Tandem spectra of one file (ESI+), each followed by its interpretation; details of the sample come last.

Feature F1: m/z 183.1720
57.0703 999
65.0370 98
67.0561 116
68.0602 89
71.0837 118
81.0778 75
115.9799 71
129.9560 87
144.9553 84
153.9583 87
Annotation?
Ion formula probably C12H23O+. This scan alone may not settle the call. RT = 20.3 min.
Ranked candidates for C12H24O2 [M+H-H2O]+: 0.27 Dodecanoic acid, CCCCCCCCCCCC(=O)O; 0.73 none of these
Peaks: 57.0703 = C4H9+ loss of C8H14O

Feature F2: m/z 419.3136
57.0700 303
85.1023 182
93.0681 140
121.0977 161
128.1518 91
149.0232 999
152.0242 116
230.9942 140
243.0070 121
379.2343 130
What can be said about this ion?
C26H43O4+; most likely C26H42O4 as [M+H]+. No structure assigned. Class: Benzene and substituted derivatives. RT = 22.2 min.
Ranked candidates for C26H42O4 [M+H]+: 0.09 Diisononyl phthalate, CC(C)CCCCCCOC(=O)c1ccccc1C(=O)OCCCCCCC(C)C; 0.06 Octyl decyl phthalate, CCCCCCCCCCOC(=O)c1ccccc1C(=O)OCCCCCCCC; 0.85 none of these
Peaks: 149.0232 = C8H5O3+; 57.0700 = C4H9+

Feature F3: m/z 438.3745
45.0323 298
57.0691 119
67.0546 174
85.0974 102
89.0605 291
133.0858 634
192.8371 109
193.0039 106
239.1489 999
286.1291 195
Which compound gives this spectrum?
Ion formula probably C23H52NO6+. This scan alone may not settle the call. RT = 23.1 min.
Ranked candidates for C23H48O6 [M+NH4]+: 0.24 2-[2-[2-[2-(2-tridecoxyethoxy)ethoxy]ethoxy]ethoxy]ethanol, CCCCCCCCCCCCCOCCOCCOCCOCCOCCO; 0.76 none of these
Peaks: 239.1489 = C10H23O6+ loss of C13H29N; 67.0546 = C5H7+; 57.0691 = C4H9+; 45.0323 = C2H5O+

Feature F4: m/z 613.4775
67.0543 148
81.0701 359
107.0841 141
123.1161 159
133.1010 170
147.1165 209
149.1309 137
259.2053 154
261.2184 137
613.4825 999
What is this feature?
Ion formula probably C39H65O5+. RT = 22.2 min.
Peaks: 613.4825 = precursor; 259.2053 = C18H27O+; 147.1165 = C11H15+; 133.1010 = C10H13+; 123.1161 = C9H15+; 107.0841 = C8H11+; 81.0701 = C6H9+; 67.0543 = C5H7+

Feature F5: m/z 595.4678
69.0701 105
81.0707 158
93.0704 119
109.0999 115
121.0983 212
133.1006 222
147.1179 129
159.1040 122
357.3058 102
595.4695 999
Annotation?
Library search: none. Formula: undetermined. Small ions: 133.1006 C10H13+, 93.0704 C7H9+, 81.0707 C6H9+, 69.0701 C5H9+. RT = 22.5 min

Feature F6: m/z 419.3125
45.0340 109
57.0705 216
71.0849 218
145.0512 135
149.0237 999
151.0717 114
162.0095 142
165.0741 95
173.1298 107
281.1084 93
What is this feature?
C26H43O4+; most likely C26H42O4 as [M+H]+. No structure assigned. Class: Benzene and substituted derivatives. RT = 23.2 min.
Ranked candidates for C26H42O4 [M+H]+: 0.07 Diisononyl phthalate, CC(C)CCCCCCOC(=O)c1ccccc1C(=O)OCCCCCCC(C)C; 0.05 Octyl decyl phthalate, CCCCCCCCCCOC(=O)c1ccccc1C(=O)OCCCCCCCC; 0.88 none of these
Peaks: 149.0237 = C8H5O3+; 71.0849 = C5H11+; 57.0705 = C4H9+; 45.0340 = C2H5O+

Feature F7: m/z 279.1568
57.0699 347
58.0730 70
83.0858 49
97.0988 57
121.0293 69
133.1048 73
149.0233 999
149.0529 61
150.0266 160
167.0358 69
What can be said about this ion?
C16H23O4+; most likely C16H22O4 as [M+H]+. No structure assigned. RT = 20.1 min.
Ranked candidates for C16H22O4 [M+H]+: 0.22 Dibutyl phthalate, CCCCOC(=O)c1ccccc1C(=O)OCCCC; 0.06 O=C1CCC2(CC1)OOC1(O2)C2CC3CC(C2)CC1C3; 0.03 Diisobutyl phthalate, CC(C)COC(=O)c1ccccc1C(=O)OCC(C)C; 0.69 none of these
Peaks: 149.0233 = C8H5O3+ loss of C8H18O; 121.0293 = C7H5O2+ loss of C9H18O2; 83.0858 = C6H11+ loss of C10H12O4; 57.0699 = C4H9+

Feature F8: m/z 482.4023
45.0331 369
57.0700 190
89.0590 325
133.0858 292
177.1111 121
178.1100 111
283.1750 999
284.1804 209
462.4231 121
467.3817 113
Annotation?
C25H56NO7+; most likely C25H52O7 as [M+NH4]+. No structure assigned. This scan alone may not settle the call. RT = 22.8 min.
Ranked candidates for C25H52O7 [M+NH4]+: 0.09 CCCCCCCCCCCCCOCCOCCOCCOCCOCCOCCO; 0.05 CCCCCCCCCCCC(C)OCCOCCOCCOCCOCCOCCO (in silico); 0.86 none of these
Peaks: 283.1750 = C12H27O7+ loss of C13H29N; 57.0700 = C4H9+; 45.0331 = C2H5O+

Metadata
Sample origin: Nepenthes x ventrata
Acquired on: Bruker Daltonics maXis series
Sample: material: pitcher tissue; time: 72 h; extract: polar (methanol buffer); method: diluted 1:10 injection, positive mode; treatment: fed Drosophila melanogaster
Project: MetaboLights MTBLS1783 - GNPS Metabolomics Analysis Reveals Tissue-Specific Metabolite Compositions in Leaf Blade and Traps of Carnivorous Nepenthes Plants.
